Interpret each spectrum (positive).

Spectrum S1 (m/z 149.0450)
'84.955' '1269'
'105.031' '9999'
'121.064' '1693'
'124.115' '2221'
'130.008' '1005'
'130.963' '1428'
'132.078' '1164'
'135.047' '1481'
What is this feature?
Formula candidates: C6H5N4O+, score 0.15. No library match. Observed at 1.2 min.

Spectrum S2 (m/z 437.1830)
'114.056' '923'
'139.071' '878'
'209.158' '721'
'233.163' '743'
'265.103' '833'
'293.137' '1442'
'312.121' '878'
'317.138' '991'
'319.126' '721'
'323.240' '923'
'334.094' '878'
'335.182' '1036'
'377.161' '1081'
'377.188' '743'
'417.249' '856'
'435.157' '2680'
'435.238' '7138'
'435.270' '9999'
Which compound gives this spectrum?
Tentative composition C20H30NaO9+. A better scan would help confirm this. Some main peaks are unassigned, so the spectrum may be mixed. Observed at 3.5 min.

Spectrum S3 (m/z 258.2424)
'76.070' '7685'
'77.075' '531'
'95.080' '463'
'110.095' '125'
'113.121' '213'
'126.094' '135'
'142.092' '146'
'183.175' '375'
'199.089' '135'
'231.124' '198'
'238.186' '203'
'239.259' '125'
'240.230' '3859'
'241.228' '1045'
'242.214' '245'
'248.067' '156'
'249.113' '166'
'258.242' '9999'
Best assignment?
C15H32NO2+; most likely C15H31NO2 as [M+H]+. No structure assigned. Observed at 4.2 min.

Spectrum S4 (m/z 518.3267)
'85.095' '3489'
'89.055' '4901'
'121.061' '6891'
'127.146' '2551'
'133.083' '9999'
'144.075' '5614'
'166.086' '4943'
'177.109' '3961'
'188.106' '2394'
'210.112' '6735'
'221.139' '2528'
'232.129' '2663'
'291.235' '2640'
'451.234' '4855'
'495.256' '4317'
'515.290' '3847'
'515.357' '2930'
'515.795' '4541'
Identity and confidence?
Low-mass fragments fit 144.075 C5H10N3O2+, 127.146 C9H19+. No formula scored well. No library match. Observed at 4.7 min.

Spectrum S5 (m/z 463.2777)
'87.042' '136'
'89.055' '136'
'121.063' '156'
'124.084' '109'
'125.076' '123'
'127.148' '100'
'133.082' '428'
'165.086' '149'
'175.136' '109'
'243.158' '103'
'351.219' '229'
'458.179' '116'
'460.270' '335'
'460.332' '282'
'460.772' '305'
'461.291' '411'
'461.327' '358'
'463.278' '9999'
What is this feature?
Low-mass fragments fit 127.148 C9H19+, 87.042 C4H7O2+. No formula scored well. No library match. Observed at 4.7 min.

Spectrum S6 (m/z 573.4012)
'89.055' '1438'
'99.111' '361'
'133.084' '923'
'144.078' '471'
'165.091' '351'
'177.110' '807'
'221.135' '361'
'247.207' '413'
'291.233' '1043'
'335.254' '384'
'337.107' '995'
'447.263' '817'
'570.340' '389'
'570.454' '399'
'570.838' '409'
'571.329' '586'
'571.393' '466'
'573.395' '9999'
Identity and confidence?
Tentative composition C31H57O9+. A better scan would help confirm this. Observed at 4.8 min.

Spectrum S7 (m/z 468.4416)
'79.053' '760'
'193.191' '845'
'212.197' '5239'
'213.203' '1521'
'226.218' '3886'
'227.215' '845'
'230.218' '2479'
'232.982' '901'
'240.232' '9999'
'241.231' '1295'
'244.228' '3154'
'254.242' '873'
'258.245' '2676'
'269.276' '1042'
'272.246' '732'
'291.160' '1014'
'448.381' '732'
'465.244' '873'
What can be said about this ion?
Tentative composition C29H58NO3+. Observed at 6.7 min.

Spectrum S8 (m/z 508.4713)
'123.077' '923'
'165.087' '637'
'226.217' '9999' (C14H28NO+)
'227.131' '1011'
'227.216' '1384'
'244.224' '3515' (C14H30NO2+)
'245.231' '2439'
'254.246' '2790' (C16H32NO+)
'267.088' '857'
'271.276' '2197'
'272.259' '2043' (C16H34NO2+)
'299.304' '1208'
'310.315' '989'
'331.200' '659'
'443.319' '1055'
'447.251' '1120'
'461.317' '703'
'463.325' '1077'
What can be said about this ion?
Probably Cer 32:2;O2, C32H61NO3, as [M+H]+. Observed at 7.1 min.

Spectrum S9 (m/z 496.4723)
'212.205' '787'
'226.214' '734' (C14H28NO+)
'240.231' '9589' (C15H30NO+)
'244.228' '823' (C14H30NO2+)
'254.203' '537'
'254.249' '1091' (C16H32NO+)
'258.239' '3559' (C15H32NO2+)
'259.249' '876'
'272.259' '823' (C16H34NO2+)
'286.280' '537'
'337.097' '519'
'339.150' '572'
'352.793' '537'
'426.810' '608'
'447.278' '519'
'489.803' '1055'
'494.226' '859'
'494.566' '9999'
Best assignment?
Tentative composition C31H62NO3+. Observed at 7.2 min.

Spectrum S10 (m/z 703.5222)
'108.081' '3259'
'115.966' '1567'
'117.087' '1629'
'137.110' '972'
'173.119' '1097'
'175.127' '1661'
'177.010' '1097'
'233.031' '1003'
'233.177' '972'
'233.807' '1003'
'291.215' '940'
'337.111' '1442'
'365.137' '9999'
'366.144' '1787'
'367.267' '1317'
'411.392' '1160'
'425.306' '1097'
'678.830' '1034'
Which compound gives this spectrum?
Low-mass fragments fit 108.081 C7H10N+. No formula scored well. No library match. Observed at 7.3 min.

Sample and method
Species: Homo sapiens
MS platform: maXis
Clinical group: healthy
Material: skin
Dataset: DrugMetabolism
